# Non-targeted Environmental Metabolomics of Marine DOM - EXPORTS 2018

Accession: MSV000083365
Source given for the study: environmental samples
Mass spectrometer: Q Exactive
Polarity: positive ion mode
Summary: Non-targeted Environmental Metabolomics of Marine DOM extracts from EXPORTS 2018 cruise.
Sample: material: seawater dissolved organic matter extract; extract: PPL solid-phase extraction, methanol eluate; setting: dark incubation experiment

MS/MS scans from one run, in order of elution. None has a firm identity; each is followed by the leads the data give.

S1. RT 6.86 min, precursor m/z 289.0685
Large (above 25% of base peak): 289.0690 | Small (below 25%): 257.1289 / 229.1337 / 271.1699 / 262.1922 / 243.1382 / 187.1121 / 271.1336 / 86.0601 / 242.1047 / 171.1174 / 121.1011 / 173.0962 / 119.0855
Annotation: By mass alone: 121.1011 C9H13+, 119.0855 C9H11+, 86.0601 C4H8NO+. Formula: undetermined. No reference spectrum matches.

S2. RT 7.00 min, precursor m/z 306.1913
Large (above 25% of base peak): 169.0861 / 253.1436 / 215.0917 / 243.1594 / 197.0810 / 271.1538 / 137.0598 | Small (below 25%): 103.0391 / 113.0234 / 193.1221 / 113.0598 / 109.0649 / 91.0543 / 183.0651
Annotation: Best ion formula, uncertain: C14H28NO6+. (p = 0.54).
Annotated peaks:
m/z 271.1538 C14H23O5+ loss of H2O + NH3
m/z 253.1436 C14H21O4+ loss of 2 H2O + NH3
m/z 243.1594 C13H23O4+ loss of CH5NO2
m/z 193.1221 C12H17O2+
m/z 137.0598 C8H9O2+
m/z 113.0598 C6H9O2+
m/z 113.0234 C5H5O3+
m/z 109.0649 C7H9O+
m/z 103.0391 C4H7O3+
m/z 91.0543 C7H7+

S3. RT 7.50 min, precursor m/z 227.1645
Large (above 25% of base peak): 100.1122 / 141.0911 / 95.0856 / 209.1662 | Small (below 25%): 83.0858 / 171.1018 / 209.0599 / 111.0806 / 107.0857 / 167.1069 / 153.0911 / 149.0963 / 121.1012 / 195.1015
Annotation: Likely formula C13H22O3 ([M+H]+, ion C13H23O3+).

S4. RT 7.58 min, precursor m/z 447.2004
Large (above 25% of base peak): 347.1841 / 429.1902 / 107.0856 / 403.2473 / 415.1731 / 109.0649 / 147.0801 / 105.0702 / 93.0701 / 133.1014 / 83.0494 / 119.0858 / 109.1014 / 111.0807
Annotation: Best ion formula, uncertain: C24H31O8+. A better scan would help confirm this. (p = 0.67).
Annotated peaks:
m/z 429.1902 C24H29O7+ loss of H2O
m/z 147.0801 C10H11O+
m/z 133.1014 C10H13+
m/z 119.0858 C9H11+
m/z 111.0807 C7H11O+
m/z 109.1014 C8H13+
m/z 109.0649 C7H9O+
m/z 107.0856 C8H11+
m/z 105.0702 C8H9+
m/z 93.0701 C7H9+
m/z 83.0494 C5H7O+

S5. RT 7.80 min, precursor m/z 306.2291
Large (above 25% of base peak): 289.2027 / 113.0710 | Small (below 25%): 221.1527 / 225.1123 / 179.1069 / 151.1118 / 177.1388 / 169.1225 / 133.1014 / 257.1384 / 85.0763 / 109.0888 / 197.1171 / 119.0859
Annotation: Best ion formula, uncertain: C16H28N5O+. (p = 0.62).
Annotated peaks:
m/z 289.2027 C16H25N4O+ loss of NH3
m/z 221.1527 C12H19N3O+•
m/z 177.1388 C11H17N2+
m/z 151.1118 C10H15O+
m/z 133.1014 C10H13+
m/z 113.0710 C5H9N2O+
m/z 85.0763 C4H9N2+

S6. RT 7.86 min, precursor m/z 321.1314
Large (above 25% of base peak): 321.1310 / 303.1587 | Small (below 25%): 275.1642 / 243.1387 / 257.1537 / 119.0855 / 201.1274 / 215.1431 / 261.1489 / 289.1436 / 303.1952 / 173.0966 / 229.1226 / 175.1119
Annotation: The ion is C15H22NaO6+. Another ion of the same compound would help confirm this. (p = 0.91).
Annotated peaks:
m/z 321.1310 C15H22NaO6+ (precursor)
m/z 229.1226 C15H17O2+ loss of H5NaO4
m/z 201.1274 C14H17O+
m/z 175.1119 C12H15O+
m/z 173.0966 C12H13O+
m/z 119.0855 C9H11+

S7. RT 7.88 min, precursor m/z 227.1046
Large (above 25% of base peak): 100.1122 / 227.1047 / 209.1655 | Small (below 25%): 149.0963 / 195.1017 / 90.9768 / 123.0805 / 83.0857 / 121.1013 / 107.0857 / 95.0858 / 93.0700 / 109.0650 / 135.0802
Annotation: The ion is C13H16NaO2+. Another ion of the same compound would help confirm this.

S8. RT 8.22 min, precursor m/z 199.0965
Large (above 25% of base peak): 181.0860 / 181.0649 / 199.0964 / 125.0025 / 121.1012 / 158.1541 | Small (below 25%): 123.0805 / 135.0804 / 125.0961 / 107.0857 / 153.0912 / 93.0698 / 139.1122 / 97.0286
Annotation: Likely formula C10H14O4 ([M+H]+, ion C10H15O4+). (p = 0.79).
Annotated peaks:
m/z 199.0964 C10H15O4+ (precursor)
m/z 181.0860 C10H13O3+ loss of H2O
m/z 153.0912 C9H13O2+ loss of CH2O2
m/z 135.0804 C9H11O+ loss of CH2O2 + H2O
m/z 125.0961 C8H13O+ loss of C2H2O3
m/z 121.1012 C9H13+ loss of CH2O4
m/z 107.0857 C8H11+ loss of C2H4O4
m/z 97.0286 C5H5O2+
m/z 93.0698 C7H9+

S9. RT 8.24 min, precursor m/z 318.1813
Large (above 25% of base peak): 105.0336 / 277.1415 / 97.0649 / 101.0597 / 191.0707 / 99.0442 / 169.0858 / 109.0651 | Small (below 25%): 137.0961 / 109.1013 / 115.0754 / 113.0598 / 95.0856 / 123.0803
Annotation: Candidate ion formulas, none certain: C17H24N3O3+ 0.86. If right, neutral C17H23N3O3, [M+H]+. Under C17H24N3O3+: peaks explained: 191.0707 C11H11O3+, 169.0858 C9H13O3+, 137.0961 C9H13O+, 115.0754 C6H11O2+, 113.0598 C6H9O2+, 109.1013 C8H13+, 109.0651 C7H9O+, 105.0336 C7H5O+, 101.0597 C5H9O2+, 99.0442 C5H7O2+, 97.0649 C6H9O+, 95.0856 C7H11+. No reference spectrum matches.

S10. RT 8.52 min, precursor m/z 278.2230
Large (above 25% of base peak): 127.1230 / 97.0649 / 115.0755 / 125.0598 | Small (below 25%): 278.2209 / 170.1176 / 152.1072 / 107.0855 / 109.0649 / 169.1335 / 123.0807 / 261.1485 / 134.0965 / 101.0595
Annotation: By mass alone: 169.1335 C9H17N2O+, 152.1072 C9H14NO+, 134.0965 C9H12N+, 127.1230 C7H15N2+, 109.0649 C7H9O+, 107.0855 C8H11+, 97.0649 C6H9O+. Formula: undetermined. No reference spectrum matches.

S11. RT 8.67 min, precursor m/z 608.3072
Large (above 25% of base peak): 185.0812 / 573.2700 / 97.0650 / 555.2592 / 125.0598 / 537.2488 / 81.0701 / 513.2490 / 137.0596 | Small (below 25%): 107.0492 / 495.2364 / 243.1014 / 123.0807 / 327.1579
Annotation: Best ion formula, uncertain: C31H46NO11+. (p = 0.57).
Ranked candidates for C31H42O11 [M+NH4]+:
0.14 CC(=O)OC(C1CC(C)C(=O)O1)C(C)C1C2C3(O)OC4(CCC12C)C(CCC1C(C)(C)OC2CC(=O)OC21C4O)C3=O
0.86 something else
Annotated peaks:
m/z 573.2700 C31H41O10+ loss of H2O + NH3
m/z 555.2592 C31H39O9+ loss of 2 H2O + NH3
m/z 537.2488 C31H37O8+ loss of H9NO3
m/z 513.2490 C29H37O8+ loss of C2H9NO3
m/z 243.1014 C15H15O3+
m/z 185.0812 C9H13O4+
m/z 137.0596 C8H9O2+
m/z 125.0598 C7H9O2+
m/z 107.0492 C7H7O+
m/z 97.0650 C6H9O+
m/z 81.0701 C6H9+

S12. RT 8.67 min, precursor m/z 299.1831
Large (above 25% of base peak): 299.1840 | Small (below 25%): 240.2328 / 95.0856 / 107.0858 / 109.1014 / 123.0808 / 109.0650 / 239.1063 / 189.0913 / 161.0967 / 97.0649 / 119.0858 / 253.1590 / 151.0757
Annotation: By mass alone: 119.0858 C9H11+, 109.1014 C8H13+, 107.0858 C8H11+, 97.0649 C6H9O+, 95.0856 C7H11+. Formula: undetermined. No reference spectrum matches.

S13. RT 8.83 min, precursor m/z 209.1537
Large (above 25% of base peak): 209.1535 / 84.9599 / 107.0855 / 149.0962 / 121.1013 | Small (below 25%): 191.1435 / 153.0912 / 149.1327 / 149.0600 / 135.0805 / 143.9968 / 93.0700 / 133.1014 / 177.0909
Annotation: The ion is C13H21O2+. (p = 1.00).
Annotated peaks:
m/z 209.1535 C13H21O2+ (precursor)
m/z 191.1435 C13H19O+ loss of H2O
m/z 153.0912 C9H13O2+ loss of C4H8
m/z 149.1327 C11H17+ loss of C2H4O2
m/z 149.0962 C10H13O+ loss of C3H8O
m/z 135.0805 C9H11O+ loss of C4H10O
m/z 133.1014 C10H13+ loss of C3H8O2
m/z 121.1013 C9H13+ loss of C4H8O2
m/z 107.0855 C8H11+
m/z 93.0700 C7H9+

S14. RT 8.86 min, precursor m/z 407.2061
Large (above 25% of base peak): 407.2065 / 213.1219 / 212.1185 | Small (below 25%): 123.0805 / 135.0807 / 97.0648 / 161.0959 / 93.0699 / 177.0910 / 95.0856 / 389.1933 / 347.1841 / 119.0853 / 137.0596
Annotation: Mass differences fit C2H4O2 to 347.1841. By mass alone: 135.0807 C9H11O+, 119.0853 C9H11+, 97.0648 C6H9O+, 95.0856 C7H11+, 93.0699 C7H9+. Formula: undetermined. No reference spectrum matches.

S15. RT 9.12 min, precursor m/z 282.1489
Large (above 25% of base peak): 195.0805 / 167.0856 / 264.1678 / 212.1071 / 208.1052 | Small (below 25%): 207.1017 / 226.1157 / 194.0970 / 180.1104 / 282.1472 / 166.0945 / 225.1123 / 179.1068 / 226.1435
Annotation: Likely formula C18H19NO2 ([M+H]+, ion C18H20NO2+). A better scan would help confirm this. (p = 0.90).
Ranked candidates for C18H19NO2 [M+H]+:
0.06 CCCC(=O)NC(C(=O)c1ccccc1)c1ccccc1 (in silico)
0.04 2-methyl-N-(2-oxo-1,2-diphenylethyl)propanamide, CC(C)C(=O)NC(C(=O)c1ccccc1)c1ccccc1
0.90 something else
Annotated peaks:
m/z 282.1472 C18H20NO2+ (precursor)
m/z 212.1071 C14H14NO+ loss of C4H6O
m/z 195.0805 C14H11O+ loss of C4H9NO
m/z 194.0970 C14H12N+ loss of C4H8O2
m/z 167.0856 C13H11+

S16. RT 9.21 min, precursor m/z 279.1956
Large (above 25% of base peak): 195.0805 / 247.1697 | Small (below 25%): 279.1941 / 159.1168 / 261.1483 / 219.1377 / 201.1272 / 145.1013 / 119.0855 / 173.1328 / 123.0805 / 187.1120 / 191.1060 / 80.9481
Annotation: The ion is C17H27O3+. A better scan would help confirm this. (p = 0.98).
Annotated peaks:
m/z 279.1941 C17H27O3+ (precursor)
m/z 247.1697 C16H23O2+ loss of CH4O
m/z 219.1377 C14H19O2+ loss of C3H8O
m/z 201.1272 C14H17O+ loss of C3H10O2
m/z 191.1060 C12H15O2+ loss of C5H12O
m/z 173.1328 C13H17+
m/z 159.1168 C12H15+
m/z 145.1013 C11H13+
m/z 119.0855 C9H11+

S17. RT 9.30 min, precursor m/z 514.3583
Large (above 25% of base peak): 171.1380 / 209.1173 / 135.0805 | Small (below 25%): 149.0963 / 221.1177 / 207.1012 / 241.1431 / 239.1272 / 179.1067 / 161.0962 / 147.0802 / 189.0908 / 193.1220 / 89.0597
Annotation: By mass alone: 171.1380 C10H19O2+, 149.0963 C10H13O+, 147.0802 C10H11O+, 135.0805 C9H11O+, 89.0597 C4H9O2+. Candidate ion formulas, none certain: C24H52NO10+ 0.49. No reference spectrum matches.

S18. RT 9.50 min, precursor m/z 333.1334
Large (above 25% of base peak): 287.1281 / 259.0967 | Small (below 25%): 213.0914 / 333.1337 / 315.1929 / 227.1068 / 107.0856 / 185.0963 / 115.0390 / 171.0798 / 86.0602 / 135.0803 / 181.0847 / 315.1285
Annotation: Likely formula C18H20O6 ([M+H]+, ion C18H21O6+). (p = 0.83).
Annotated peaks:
m/z 333.1337 C18H21O6+ (precursor)
m/z 287.1281 C17H19O4+ loss of CH2O2
m/z 259.0967 C15H15O4+ loss of C3H6O2
m/z 227.1068 C15H15O2+
m/z 213.0914 C14H13O2+
m/z 185.0963 C13H13O+
m/z 171.0798 C12H11O+
m/z 135.0803 C9H11O+
m/z 115.0390 C5H7O3+
m/z 107.0856 C8H11+

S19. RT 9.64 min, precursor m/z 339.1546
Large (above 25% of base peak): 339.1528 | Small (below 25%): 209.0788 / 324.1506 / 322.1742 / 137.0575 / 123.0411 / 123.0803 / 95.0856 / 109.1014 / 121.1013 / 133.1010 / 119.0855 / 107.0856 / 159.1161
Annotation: By mass alone: 133.1010 C10H13+, 121.1013 C9H13+, 119.0855 C9H11+, 109.1014 C8H13+, 107.0856 C8H11+, 95.0856 C7H11+. Formula: undetermined. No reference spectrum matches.

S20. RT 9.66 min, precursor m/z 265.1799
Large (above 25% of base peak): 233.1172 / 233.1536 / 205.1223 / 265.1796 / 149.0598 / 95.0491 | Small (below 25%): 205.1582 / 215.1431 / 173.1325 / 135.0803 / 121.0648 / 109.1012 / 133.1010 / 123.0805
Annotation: Likely formula C16H24O3 ([M+H]+, ion C16H25O3+). (p = 0.86).
Annotated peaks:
m/z 265.1796 C16H25O3+ (precursor)
m/z 233.1536 C15H21O2+ loss of CH4O
m/z 215.1431 C15H19O+ loss of CH6O2
m/z 205.1582 C14H21O+ loss of C2H4O2
m/z 205.1223 C13H17O2+ loss of C3H8O
m/z 173.1325 C13H17+ loss of C3H8O3
m/z 149.0598 C9H9O2+
m/z 135.0803 C9H11O+
m/z 133.1010 C10H13+
m/z 121.0648 C8H9O+
m/z 109.1012 C8H13+
m/z 95.0491 C6H7O+

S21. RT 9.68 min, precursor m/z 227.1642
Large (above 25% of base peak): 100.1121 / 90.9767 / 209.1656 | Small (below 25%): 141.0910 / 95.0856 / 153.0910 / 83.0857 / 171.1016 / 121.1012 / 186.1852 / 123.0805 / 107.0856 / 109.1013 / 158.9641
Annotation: Likely formula C13H22O3 ([M+H]+, ion C13H23O3+). Some main peaks are unassigned, so the spectrum may be mixed.

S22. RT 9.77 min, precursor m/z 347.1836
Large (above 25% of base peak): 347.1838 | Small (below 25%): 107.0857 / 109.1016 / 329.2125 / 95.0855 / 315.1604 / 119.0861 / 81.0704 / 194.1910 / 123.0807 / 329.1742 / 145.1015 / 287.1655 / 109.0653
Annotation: Best ion formula, uncertain: C18H28NaO5+. A better scan would help confirm this. (p = 0.72).
Annotated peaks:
m/z 347.1838 C18H28NaO5+ (precursor)
m/z 145.1015 C11H13+
m/z 119.0861 C9H11+
m/z 109.1016 C8H13+
m/z 109.0653 C7H9O+
m/z 107.0857 C8H11+
m/z 95.0855 C7H11+
m/z 81.0704 C6H9+

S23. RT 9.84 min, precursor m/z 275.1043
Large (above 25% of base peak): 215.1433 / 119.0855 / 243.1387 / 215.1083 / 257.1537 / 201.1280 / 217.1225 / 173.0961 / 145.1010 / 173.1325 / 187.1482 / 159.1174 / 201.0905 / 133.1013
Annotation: Likely formula C17H16O2 ([M+Na]+, ion C17H16NaO2+). Another ion of the same compound would help confirm this. (p = 0.80).
Annotated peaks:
m/z 201.0905 C13H13O2+ loss of C4H3Na
m/z 173.0961 C12H13O+
m/z 145.1010 C11H13+
m/z 133.1013 C10H13+
m/z 119.0855 C9H11+

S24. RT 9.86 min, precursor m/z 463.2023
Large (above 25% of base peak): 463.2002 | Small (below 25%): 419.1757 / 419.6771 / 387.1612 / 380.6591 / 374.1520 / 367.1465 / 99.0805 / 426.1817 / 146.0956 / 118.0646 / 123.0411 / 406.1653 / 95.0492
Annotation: Likely metal adduct ion. (p = 0.54)

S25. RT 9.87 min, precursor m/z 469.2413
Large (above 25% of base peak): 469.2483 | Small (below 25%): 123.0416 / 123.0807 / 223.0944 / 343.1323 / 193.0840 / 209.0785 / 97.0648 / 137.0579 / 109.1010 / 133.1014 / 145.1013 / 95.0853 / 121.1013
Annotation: By mass alone: 145.1013 C11H13+, 133.1014 C10H13+, 121.1013 C9H13+, 109.1010 C8H13+, 97.0648 C6H9O+, 95.0853 C7H11+. Candidate ion formulas, none certain: C22H38NaO9+ 0.29. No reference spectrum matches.

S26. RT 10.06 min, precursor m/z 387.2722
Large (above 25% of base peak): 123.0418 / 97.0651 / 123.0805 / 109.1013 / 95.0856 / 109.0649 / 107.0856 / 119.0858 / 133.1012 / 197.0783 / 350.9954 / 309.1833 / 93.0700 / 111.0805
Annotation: Likely formula C19H40O6 ([M+Na]+, ion C19H40NaO6+). Another ion of the same compound would help confirm this. (p = 0.74).
Annotated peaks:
m/z 133.1012 C10H13+
m/z 119.0858 C9H11+
m/z 111.0805 C7H11O+
m/z 109.1013 C8H13+
m/z 109.0649 C7H9O+
m/z 107.0856 C8H11+
m/z 97.0651 C6H9O+
m/z 95.0856 C7H11+
m/z 93.0700 C7H9+

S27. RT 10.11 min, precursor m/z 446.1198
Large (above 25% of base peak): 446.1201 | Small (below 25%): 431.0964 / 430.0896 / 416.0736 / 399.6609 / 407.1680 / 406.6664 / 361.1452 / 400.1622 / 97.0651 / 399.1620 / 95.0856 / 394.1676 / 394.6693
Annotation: By mass alone: 97.0651 C6H9O+, 95.0856 C7H11+. Candidate ion formulas, none certain: C20H20N3O9+ 0.29. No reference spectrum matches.

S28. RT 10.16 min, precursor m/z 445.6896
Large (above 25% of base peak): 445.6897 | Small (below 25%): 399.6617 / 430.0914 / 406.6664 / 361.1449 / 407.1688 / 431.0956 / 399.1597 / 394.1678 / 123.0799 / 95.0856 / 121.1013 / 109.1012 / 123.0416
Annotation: By mass alone: 121.1013 C9H13+, 109.1012 C8H13+, 95.0856 C7H11+. Formula: undetermined. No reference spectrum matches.

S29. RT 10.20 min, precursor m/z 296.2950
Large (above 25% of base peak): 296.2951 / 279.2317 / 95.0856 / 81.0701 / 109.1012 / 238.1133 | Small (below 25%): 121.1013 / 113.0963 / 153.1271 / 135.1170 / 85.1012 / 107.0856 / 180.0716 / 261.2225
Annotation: Best ion formula, uncertain: C19H38NO+. The call may need more than this one scan. (p = 0.68).
Annotated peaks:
m/z 296.2951 C19H38NO+ (precursor)
m/z 153.1271 C10H17O+
m/z 135.1170 C10H15+
m/z 121.1013 C9H13+
m/z 113.0963 C7H13O+
m/z 109.1012 C8H13+
m/z 107.0856 C8H11+
m/z 95.0856 C7H11+
m/z 85.1012 C6H13+
m/z 81.0701 C6H9+
